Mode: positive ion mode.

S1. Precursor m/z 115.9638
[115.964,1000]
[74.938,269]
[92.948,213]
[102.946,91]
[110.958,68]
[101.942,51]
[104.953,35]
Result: Likely inorganic or metal-containing ion. Estimated probability 0.80. RT = 12.8 min

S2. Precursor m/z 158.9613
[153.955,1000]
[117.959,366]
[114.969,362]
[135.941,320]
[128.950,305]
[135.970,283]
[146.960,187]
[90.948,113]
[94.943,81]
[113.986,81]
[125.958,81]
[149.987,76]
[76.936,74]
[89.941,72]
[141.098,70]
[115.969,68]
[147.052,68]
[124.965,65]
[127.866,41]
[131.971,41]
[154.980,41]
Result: Likely inorganic or metal-containing ion. Estimated probability 0.80. RT = 12.8 min

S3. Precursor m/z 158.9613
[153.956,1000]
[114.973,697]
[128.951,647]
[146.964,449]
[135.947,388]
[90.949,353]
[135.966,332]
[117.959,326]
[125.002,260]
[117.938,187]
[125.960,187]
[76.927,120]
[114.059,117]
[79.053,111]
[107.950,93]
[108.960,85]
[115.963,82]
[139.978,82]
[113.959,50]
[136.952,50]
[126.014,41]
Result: Likely inorganic or metal-containing ion. Estimated probability 0.80. RT = 12.8 min

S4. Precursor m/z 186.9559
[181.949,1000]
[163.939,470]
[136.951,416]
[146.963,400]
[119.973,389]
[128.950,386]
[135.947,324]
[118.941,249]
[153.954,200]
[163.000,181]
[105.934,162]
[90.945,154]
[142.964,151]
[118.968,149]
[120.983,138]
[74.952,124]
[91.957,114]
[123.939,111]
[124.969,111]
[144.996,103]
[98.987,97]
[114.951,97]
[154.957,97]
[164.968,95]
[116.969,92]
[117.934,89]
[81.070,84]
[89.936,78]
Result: Likely inorganic or metal-containing ion. Estimated probability 0.80. RT = 12.8 min

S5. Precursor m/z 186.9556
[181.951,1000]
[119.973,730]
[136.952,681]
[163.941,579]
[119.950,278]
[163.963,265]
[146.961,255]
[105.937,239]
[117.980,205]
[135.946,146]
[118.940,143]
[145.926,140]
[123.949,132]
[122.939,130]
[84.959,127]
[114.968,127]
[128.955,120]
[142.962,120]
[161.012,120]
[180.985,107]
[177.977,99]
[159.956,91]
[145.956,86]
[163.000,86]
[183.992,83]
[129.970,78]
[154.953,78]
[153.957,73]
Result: Likely inorganic or metal-containing ion. Estimated probability 0.80. RT = 12.9 min

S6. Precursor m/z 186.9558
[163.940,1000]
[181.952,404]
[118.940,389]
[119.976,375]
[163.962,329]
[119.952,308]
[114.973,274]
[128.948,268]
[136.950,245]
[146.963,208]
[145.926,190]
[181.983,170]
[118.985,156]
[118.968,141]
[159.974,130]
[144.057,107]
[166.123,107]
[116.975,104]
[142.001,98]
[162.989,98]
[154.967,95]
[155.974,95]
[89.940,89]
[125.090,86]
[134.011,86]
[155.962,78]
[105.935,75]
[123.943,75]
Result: Likely inorganic or metal-containing ion. This scan alone may not settle the call. Estimated probability 0.78. RT = 12.9 min

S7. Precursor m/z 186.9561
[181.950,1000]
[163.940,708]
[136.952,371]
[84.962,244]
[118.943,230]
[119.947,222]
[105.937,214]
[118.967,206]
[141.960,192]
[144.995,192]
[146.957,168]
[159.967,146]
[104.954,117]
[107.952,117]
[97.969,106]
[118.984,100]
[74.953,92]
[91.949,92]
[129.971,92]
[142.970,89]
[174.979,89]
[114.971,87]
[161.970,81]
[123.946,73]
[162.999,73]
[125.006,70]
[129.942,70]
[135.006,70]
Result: Likely inorganic or metal-containing ion. This scan alone may not settle the call. Estimated probability 0.78. RT = 12.9 min

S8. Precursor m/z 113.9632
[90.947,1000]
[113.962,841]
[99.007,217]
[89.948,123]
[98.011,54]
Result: Likely inorganic or metal-containing ion. This scan alone may not settle the call. Estimated probability 0.73. RT = 12.9 min

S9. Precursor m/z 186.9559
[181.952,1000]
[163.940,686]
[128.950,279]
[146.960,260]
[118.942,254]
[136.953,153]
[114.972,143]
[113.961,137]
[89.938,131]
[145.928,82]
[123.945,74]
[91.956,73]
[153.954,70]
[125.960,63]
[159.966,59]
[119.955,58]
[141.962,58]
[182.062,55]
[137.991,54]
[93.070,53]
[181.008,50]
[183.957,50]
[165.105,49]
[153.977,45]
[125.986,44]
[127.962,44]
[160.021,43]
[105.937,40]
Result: Likely inorganic or metal-containing ion. Estimated probability 0.80. RT = 12.9 min

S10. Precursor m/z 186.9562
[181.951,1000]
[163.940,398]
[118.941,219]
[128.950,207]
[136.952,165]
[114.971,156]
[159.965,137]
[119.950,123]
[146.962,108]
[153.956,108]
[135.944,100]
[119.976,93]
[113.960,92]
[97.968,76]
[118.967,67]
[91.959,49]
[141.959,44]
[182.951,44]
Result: Likely inorganic or metal-containing ion. Estimated probability 0.80. RT = 12.9 min

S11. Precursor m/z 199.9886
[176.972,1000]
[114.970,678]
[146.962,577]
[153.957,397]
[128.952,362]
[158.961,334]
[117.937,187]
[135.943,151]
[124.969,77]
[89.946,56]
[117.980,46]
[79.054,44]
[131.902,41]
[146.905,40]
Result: Likely inorganic or metal-containing ion. Estimated probability 0.80. RT = 12.9 min

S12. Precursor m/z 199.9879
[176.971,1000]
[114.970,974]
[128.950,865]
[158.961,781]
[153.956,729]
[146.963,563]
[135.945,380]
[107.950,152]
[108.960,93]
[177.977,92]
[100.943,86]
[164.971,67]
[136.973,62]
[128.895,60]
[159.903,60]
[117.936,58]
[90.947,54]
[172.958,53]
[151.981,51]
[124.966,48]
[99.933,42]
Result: Likely inorganic or metal-containing ion. Estimated probability 0.80. RT = 13.0 min

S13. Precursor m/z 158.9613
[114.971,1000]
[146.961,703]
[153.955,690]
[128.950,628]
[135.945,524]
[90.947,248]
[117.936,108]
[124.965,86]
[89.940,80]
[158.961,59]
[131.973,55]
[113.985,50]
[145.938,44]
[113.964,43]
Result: Likely inorganic or metal-containing ion. Estimated probability 0.80. RT = 13.0 min

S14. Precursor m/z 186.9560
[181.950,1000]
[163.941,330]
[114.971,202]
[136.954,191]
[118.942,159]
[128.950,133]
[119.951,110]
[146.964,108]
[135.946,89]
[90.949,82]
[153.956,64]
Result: Likely inorganic or metal-containing ion. Estimated probability 0.80. RT = 13.0 min

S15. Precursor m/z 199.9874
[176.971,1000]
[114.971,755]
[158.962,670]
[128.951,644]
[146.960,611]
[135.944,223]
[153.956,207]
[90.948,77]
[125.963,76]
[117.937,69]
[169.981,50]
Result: Likely inorganic or metal-containing ion. Estimated probability 0.80. RT = 13.0 min

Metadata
Mass spectrometer: maXis
Run type: blank
Title: AMG 500 09202016
MassIVE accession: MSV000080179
